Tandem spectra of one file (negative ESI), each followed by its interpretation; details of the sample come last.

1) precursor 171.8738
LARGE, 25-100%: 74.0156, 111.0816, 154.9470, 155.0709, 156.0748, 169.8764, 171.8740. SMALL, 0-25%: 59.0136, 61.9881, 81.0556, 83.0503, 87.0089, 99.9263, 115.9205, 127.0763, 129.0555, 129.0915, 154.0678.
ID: No formula scored well. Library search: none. The spectrum may be mixed. RT 735 s. Energy setting: 40.

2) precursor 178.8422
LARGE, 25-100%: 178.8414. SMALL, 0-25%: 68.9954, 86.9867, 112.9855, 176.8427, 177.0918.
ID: Likely inorganic or metal-containing ion. RT 736 s. Energy setting: 40.

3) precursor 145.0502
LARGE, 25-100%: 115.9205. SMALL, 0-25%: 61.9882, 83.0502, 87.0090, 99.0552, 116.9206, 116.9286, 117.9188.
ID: The ion is C6H9O4-. Much of the strong signal is not assigned to this ion. The spectrum may be mixed. RT 736 s. Energy setting: 40.

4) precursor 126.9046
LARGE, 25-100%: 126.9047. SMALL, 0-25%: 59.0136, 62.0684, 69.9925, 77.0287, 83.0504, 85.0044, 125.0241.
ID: No formula scored well. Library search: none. RT 737 s. Energy setting: 40.

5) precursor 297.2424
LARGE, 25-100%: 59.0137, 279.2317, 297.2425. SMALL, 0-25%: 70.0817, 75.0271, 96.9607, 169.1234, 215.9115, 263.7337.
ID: The ion is C18H33O3-. RT 737 s. Energy setting: 40.

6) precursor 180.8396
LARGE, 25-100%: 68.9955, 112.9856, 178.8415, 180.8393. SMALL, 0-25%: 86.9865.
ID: Likely inorganic or metal-containing ion. The spectrum may be mixed. RT 738 s. Energy setting: 40.

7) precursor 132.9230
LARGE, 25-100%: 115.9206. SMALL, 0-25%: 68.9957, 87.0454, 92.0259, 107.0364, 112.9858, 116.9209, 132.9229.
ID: No formula scored well. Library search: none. RT 738 s. Energy setting: 40.

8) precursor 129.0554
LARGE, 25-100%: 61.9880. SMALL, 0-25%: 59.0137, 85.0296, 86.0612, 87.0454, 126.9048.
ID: The ion is C6H9O3-. Much of the strong signal is not assigned to this ion. RT 738 s. Energy setting: 40.

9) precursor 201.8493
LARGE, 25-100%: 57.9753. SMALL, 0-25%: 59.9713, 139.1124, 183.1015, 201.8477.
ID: Likely inorganic or metal-containing ion. The spectrum may be mixed. RT 739 s. Energy setting: 40.

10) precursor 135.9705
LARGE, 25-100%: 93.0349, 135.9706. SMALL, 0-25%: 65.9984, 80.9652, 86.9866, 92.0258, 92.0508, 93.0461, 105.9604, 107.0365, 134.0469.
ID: C2H2NO4S-; most likely C2H3NO4S as [M-H]-. No structure assigned. RT 739 s. Energy setting: 40.

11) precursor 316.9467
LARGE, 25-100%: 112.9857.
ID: Likely inorganic or metal-containing ion. RT 739 s. Energy setting: 40.

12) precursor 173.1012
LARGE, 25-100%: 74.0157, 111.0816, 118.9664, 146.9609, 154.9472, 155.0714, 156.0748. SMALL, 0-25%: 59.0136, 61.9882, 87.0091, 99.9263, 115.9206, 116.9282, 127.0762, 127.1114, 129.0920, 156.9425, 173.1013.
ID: Losses from the precursor: NH3 to 156.0748. No formula scored well. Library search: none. RT 739 s. Energy setting: 40.

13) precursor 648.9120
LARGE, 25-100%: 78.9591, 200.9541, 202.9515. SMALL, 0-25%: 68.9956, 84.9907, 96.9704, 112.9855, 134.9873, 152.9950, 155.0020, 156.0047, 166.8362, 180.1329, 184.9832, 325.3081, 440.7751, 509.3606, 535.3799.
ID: Likely inorganic or metal-containing ion. RT 740 s. Energy setting: 40.

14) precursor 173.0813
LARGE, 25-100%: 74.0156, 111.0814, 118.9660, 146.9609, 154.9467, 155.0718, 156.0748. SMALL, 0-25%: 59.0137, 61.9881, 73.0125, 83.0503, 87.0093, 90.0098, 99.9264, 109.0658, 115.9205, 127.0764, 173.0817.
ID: The ion is C8H13O4-. Much of the strong signal is not assigned to this ion. The spectrum may be mixed. RT 740 s. Energy setting: 40.

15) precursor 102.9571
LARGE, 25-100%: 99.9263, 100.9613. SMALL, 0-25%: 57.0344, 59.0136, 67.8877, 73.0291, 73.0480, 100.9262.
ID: No formula scored well. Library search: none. RT 740 s. Energy setting: 40.

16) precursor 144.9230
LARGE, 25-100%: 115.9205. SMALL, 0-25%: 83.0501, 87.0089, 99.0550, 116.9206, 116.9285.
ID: Reads as iron adduct ion (FeC2HO4-). RT 740 s. Energy setting: 40.

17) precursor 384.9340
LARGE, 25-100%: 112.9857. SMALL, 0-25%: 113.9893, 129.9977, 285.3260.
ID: Reads as salt cluster ion (C6H2O8F6Na3-). This scan alone may not settle the call. RT 741 s. Energy setting: 40.

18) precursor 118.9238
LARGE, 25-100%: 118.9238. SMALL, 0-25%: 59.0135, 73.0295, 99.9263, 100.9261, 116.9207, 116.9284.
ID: Likely inorganic or metal-containing ion. RT 742 s. Energy setting: 40.

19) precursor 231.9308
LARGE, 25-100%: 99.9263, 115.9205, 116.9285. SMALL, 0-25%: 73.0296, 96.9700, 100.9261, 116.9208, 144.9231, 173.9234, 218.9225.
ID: Likely inorganic or metal-containing ion. RT 742 s. Energy setting: 40.

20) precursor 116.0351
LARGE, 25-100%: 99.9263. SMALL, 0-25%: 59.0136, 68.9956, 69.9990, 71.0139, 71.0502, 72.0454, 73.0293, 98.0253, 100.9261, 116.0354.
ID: C4H6NO3-; most likely C4H7NO3 as [M-H]-. No structure assigned. The spectrum may be mixed. RT 742 s. Energy setting: 40.

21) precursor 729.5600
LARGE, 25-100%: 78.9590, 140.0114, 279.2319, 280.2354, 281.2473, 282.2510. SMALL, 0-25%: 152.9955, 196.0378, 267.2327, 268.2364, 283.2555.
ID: Best ion formula, uncertain: C41H79NO7P-. The selected precursor is its M+1 isotope peak. RT 742 s. Energy setting: 40.

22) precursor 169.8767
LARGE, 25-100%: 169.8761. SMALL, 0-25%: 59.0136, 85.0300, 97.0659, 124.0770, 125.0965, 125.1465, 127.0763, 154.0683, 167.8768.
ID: No formula scored well. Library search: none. RT 743 s. Energy setting: 40.

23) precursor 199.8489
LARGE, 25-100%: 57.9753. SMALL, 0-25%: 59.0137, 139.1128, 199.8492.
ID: No formula scored well. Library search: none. RT 743 s. Energy setting: 40.

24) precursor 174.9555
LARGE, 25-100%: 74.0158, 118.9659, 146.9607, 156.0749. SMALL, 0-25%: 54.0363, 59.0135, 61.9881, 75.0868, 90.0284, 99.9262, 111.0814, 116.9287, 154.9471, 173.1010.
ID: Losses from the precursor: CO to 146.9607. No formula scored well. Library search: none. RT 743 s. Energy setting: 40.

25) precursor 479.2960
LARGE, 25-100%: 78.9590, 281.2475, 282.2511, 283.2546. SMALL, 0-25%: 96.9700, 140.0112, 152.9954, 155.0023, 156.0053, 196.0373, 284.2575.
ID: A weak lead: LPE 18:1, C23H46NO7P, [M-H]-. The selected precursor is its M+1 isotope peak. RT 743 s. Energy setting: 40.

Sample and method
Organism or sample type: Caenorhabditis elegans
Preparation in this study: Pooled samples resuspended in 120 uL water; HSS T3 UPLC, water/acetonitrile with 0.1% formic acid gradient; Q Exactive Orbitrap, positive and negative, 70-1000 m/z, data-dependent MS/MS.
Treatment: heat shock
Method: negative mode
Fraction: 4-4.5 min
Run details: fractionation: fraction 4-4.5 min
Project: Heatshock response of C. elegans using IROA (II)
